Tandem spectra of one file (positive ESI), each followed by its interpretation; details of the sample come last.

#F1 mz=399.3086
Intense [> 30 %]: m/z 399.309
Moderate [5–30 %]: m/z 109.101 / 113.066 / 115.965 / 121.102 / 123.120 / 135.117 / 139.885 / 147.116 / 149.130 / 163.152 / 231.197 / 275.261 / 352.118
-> Small ions: 147.116 C11H15+, 135.117 C10H15+, 109.101 C8H13+. RT 12.0 min.

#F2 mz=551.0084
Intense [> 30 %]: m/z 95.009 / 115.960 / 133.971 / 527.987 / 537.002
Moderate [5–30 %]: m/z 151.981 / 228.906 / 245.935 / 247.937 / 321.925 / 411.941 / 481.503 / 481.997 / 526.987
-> Likely inorganic or metal-containing ion. Confidence 0.65. RT 12.5 min.

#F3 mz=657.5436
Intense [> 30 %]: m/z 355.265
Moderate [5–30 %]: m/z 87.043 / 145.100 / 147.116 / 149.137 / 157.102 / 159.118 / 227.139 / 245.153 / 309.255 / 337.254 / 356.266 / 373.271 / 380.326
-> Tentative composition C42H73O5+. This scan alone may not settle the call. RT 11.8 min.

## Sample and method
Species: Homo sapiens
MS platform: maXis
Study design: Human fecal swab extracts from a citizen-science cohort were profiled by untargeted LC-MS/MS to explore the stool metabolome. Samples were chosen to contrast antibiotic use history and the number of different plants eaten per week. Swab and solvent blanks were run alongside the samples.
Material: feces (swab extract)
Extract: 90% ethanol
Title: AMG 500 09202016
Repository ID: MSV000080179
